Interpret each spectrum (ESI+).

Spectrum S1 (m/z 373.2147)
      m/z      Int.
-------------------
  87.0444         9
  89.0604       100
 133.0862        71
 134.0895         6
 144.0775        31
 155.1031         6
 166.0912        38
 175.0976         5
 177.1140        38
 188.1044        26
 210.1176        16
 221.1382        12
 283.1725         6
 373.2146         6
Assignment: Reads as magnesium adduct ion (MgC11H33N4O8+). Retention 3.1 min.

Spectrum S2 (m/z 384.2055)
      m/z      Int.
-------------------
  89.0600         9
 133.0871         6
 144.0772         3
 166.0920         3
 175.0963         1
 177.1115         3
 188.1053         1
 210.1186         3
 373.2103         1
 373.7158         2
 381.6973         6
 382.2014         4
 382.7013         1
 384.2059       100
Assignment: By mass alone: 144.0772 C5H10N3O2+, 133.0871 C6H13O3+, 89.0600 C4H9O2+. Commonly read as 133.0871 (polyethylene glycol unit), 89.0600 (polyethylene glycol unit), though other structures fit. No formula scored well. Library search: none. Retention 3.1 min.

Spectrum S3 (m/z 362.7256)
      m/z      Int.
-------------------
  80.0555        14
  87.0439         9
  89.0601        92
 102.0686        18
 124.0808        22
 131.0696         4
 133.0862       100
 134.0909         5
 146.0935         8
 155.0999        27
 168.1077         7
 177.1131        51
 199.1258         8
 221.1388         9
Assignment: By mass alone: 89.0601 C4H9O2+, 87.0439 C4H7O2+. Commonly read as 89.0601 (polyethylene glycol unit), though other structures fit. No formula scored well. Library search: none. Retention 3.1 min.

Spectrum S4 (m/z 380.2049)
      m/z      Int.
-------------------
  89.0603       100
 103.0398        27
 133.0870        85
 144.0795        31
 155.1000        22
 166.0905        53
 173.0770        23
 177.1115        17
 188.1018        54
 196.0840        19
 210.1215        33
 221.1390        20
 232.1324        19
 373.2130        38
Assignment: Reads as magnesium adduct ion (MgC17H30N3O5+). Retention 3.1 min.

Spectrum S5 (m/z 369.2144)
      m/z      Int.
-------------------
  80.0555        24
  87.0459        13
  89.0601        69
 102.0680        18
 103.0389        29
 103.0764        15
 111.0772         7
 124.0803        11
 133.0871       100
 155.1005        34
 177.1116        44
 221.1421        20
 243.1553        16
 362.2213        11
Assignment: Reads as magnesium adduct ion (MgC15H36NO5Cl+). Retention 3.1 min.

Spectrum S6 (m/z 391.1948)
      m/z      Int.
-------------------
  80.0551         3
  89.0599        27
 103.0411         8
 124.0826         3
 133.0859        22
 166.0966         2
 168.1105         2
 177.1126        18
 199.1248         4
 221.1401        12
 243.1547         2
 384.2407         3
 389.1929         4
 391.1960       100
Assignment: Ion C16H32NaO9+, likely [M+Na]+ of C16H32O9; structure open. Another ion of the same compound would help confirm this. Retention 3.1 min.
Peaks: 89.0599 C4H9O2+; 133.0859 C6H13O3+; 177.1126 C8H17O4+; 221.1401 C10H21O5+

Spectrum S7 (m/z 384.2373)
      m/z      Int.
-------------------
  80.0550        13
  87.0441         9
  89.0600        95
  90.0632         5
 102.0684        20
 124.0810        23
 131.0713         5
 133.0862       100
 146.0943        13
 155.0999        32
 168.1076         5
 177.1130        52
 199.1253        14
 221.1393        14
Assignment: Best ion formula, uncertain: C20H34NO6+. A better scan would help confirm this. Retention 3.2 min.
Peaks: 87.0441 C4H7O2+; 89.0600 C4H9O2+; 131.0713 C6H11O3+; 133.0862 C6H13O3+; 177.1130 C8H17O4+; 221.1393 C10H21O5+

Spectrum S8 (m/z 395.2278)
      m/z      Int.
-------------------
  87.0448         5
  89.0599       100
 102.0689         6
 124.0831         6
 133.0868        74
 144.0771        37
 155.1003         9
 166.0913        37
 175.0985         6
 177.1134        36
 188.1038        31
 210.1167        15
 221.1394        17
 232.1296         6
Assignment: Best ion formula, uncertain: C18H35O9+. Another ion of the same compound would help confirm this. Retention 3.2 min.
Peaks: 87.0448 C4H7O2+; 89.0599 C4H9O2+; 133.0868 C6H13O3+; 177.1134 C8H17O4+; 221.1394 C10H21O5+

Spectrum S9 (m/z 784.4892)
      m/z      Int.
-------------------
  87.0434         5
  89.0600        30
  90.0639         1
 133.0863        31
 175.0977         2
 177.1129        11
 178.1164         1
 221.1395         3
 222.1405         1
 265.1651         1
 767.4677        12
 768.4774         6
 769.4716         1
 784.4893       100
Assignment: [M+NH4]+ of C34H70O18, probably HO-PEG17-OH, OCCOCCOCCOCCOCCOCCOCCOCCOCCOCCOCCOCCOCCOCCOCCOCCOCCO. Class: Organooxygen compounds. Retention 3.2 min.
Possible structures for C34H70O18 [M+NH4]+ (probability): HO-PEG17-OH, OCCOCCOCCOCCOCCOCCOCCOCCOCCOCCOCCOCCOCCOCCOCCOCCOCCO, p=80%; something else, p=20%
Peaks: 89.0600 C4H9O2+; 133.0863 C6H13O3+; 175.0977 C8H15O4+; 177.1129 C8H17O4+; 221.1395 C10H21O5+; 767.4677 C34H71O18+ loss of NH3; 784.4893 C34H74NO18+ (precursor)

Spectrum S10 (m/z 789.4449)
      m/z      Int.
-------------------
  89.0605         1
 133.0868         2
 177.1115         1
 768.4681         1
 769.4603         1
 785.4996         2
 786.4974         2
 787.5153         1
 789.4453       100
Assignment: Ion formula C34H70NaO18+; adduct and structure open. Another ion of the same compound would help confirm this. Retention 3.2 min.

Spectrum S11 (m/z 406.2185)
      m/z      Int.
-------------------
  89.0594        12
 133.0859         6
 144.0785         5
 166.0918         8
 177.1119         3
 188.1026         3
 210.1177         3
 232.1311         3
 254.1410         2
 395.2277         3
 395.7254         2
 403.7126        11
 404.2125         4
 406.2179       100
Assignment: Reads as magnesium adduct ion (MgC16H35N4O4Cl+). Retention 3.2 min.

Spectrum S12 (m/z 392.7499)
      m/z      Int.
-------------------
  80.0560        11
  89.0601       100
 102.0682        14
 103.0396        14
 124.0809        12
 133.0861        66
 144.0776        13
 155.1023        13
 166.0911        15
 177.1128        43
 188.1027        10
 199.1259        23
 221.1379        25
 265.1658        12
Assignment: By mass alone: 103.0396 C4H7O3+, 89.0601 C4H9O2+. Commonly read as 89.0601 (polyethylene glycol unit), though other structures fit. No formula scored well. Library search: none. Retention 3.2 min.

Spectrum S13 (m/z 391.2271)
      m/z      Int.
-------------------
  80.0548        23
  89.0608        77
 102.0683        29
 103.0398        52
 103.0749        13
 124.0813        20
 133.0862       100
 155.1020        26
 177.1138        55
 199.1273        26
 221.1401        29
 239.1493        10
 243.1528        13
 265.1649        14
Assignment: Reads as magnesium adduct ion (MgC14H36N2O7Na+). Retention 3.2 min.

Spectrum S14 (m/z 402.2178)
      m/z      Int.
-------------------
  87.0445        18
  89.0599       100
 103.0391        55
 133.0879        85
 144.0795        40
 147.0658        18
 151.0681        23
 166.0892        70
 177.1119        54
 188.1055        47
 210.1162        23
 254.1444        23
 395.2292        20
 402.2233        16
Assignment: Reads as magnesium adduct ion (MgC12H34N4O9+). Retention 3.2 min.

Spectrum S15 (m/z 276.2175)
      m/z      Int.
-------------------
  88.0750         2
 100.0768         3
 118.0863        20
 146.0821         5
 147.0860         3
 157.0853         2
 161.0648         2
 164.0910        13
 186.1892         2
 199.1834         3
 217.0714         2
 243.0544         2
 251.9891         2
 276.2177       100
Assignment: Ion C14H30NO4+, likely [M+H]+ of C14H29NO4; structure open. Retention 3.2 min.
Peaks: 100.0768 C5H10NO+; 118.0863 C5H12NO2+; 146.0821 C6H12NO3+; 276.2177 C14H30NO4+ (precursor)

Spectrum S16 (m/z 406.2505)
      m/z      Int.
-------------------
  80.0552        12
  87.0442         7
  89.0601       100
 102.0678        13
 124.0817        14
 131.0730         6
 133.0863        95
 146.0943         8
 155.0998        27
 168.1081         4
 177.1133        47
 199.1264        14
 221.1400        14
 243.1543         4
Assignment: By mass alone: 89.0601 C4H9O2+, 87.0442 C4H7O2+. Commonly read as 89.0601 (polyethylene glycol unit), though other structures fit. No formula scored well. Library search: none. Retention 3.2 min.

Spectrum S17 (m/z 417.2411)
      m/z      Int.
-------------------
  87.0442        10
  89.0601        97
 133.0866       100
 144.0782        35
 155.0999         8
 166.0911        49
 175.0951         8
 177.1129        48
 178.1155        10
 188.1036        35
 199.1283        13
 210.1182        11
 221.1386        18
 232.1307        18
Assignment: By mass alone: 133.0866 C6H13O3+, 89.0601 C4H9O2+, 87.0442 C4H7O2+. Commonly read as 133.0866 (polyethylene glycol unit), 89.0601 (polyethylene glycol unit), though other structures fit. No formula scored well. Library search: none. Retention 3.2 min.

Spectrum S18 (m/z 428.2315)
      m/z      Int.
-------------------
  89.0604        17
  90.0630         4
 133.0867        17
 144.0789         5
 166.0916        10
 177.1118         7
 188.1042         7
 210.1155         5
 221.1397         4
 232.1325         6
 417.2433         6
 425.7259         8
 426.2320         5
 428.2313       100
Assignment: By mass alone: 133.0867 C6H13O3+, 89.0604 C4H9O2+. Commonly read as 133.0867 (polyethylene glycol unit), 89.0604 (polyethylene glycol unit), though other structures fit. No formula scored well. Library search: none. Retention 3.2 min.

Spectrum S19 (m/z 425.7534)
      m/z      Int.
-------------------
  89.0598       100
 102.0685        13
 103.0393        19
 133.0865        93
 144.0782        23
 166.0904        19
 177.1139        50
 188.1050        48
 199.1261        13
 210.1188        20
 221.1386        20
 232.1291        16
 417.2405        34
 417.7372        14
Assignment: By mass alone: 133.0865 C6H13O3+, 103.0393 C4H7O3+, 89.0598 C4H9O2+. Commonly read as 133.0865 (polyethylene glycol unit), 89.0598 (polyethylene glycol unit), though other structures fit. No formula scored well. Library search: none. Retention 3.2 min.

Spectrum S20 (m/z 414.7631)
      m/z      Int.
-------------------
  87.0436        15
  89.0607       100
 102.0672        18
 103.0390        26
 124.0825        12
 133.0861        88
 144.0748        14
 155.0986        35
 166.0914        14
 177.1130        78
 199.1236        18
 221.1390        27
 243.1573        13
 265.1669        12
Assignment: By mass alone: 103.0390 C4H7O3+, 89.0607 C4H9O2+, 87.0436 C4H7O2+. Commonly read as 89.0607 (polyethylene glycol unit), though other structures fit. No formula scored well. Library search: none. Retention 3.2 min.

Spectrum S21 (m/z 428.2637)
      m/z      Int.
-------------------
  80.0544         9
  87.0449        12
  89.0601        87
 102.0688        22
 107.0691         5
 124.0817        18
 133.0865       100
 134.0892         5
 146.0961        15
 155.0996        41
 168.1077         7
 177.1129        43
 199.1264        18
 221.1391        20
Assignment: Best ion formula, uncertain: C22H38NO7+. This spectrum alone may not be enough to confirm it. Retention 3.2 min.
Peaks: 87.0449 C4H7O2+; 89.0601 C4H9O2+; 133.0865 C6H13O3+; 177.1129 C8H17O4+; 221.1391 C10H21O5+

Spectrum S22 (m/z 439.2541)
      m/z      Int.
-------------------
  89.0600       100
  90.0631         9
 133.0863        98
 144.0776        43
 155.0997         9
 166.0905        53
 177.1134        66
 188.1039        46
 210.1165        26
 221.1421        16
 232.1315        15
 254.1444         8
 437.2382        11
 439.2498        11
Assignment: Best ion formula, uncertain: C20H39O10+. Another ion of the same compound would help confirm this. Retention 3.2 min.
Peaks: 89.0600 C4H9O2+; 133.0863 C6H13O3+; 177.1134 C8H17O4+

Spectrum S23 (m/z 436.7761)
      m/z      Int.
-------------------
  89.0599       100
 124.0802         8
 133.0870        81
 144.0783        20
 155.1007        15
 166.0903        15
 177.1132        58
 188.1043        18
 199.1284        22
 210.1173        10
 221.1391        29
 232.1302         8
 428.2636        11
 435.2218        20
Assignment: By mass alone: 133.0870 C6H13O3+, 89.0599 C4H9O2+. Commonly read as 133.0870 (polyethylene glycol unit), 89.0599 (polyethylene glycol unit), though other structures fit. No formula scored well. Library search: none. Retention 3.2 min.

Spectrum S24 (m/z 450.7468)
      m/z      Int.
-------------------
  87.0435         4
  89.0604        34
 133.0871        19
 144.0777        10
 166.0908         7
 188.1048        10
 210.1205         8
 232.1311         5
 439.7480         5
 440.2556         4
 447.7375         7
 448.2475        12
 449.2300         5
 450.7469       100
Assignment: By mass alone: 133.0871 C6H13O3+, 89.0604 C4H9O2+, 87.0435 C4H7O2+. Commonly read as 133.0871 (polyethylene glycol unit), 89.0604 (polyethylene glycol unit), though other structures fit. No formula scored well. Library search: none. Retention 3.3 min.

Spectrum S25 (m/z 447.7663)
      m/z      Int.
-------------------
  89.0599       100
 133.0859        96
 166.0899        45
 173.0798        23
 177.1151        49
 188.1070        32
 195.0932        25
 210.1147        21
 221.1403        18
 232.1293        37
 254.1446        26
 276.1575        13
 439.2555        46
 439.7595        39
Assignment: By mass alone: 89.0599 C4H9O2+. Commonly read as 89.0599 (polyethylene glycol unit), though other structures fit. No formula scored well. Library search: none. Retention 3.3 min.

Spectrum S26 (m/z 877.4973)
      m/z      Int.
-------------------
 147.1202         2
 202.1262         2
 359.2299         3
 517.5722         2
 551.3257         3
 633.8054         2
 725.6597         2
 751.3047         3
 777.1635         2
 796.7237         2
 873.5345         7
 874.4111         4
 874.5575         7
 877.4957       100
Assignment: Best ion formula, uncertain: C38H78NaO20+. Another ion of the same compound would help confirm this. Retention 3.3 min.

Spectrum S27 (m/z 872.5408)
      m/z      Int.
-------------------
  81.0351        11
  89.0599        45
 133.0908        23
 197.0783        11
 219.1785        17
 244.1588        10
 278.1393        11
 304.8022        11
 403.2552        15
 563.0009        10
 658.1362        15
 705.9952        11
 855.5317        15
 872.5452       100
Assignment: Best ion formula, uncertain: C38H82NO20+. A better scan would help confirm this. Retention 3.3 min.

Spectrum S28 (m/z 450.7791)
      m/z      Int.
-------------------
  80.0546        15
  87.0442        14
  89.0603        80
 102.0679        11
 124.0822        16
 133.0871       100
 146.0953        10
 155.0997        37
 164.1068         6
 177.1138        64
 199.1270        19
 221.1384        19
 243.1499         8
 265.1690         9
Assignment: By mass alone: 133.0871 C6H13O3+, 89.0603 C4H9O2+, 87.0442 C4H7O2+. Commonly read as 133.0871 (polyethylene glycol unit), 89.0603 (polyethylene glycol unit), though other structures fit. No formula scored well. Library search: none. Retention 3.3 min.

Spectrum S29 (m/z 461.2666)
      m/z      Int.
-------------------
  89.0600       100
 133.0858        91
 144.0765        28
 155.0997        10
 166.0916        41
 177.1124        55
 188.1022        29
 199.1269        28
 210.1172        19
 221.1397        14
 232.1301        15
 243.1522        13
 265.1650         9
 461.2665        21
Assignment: By mass alone: 144.0765 C5H10N3O2+, 89.0600 C4H9O2+. Commonly read as 89.0600 (polyethylene glycol unit), though other structures fit. No formula scored well. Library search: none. Retention 3.3 min.

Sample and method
Organism: Homo sapiens
Acquired on: maXis impact HD
Sample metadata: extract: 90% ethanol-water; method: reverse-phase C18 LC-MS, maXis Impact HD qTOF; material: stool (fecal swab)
Title: American Gut Phase 1 - Metabolomics
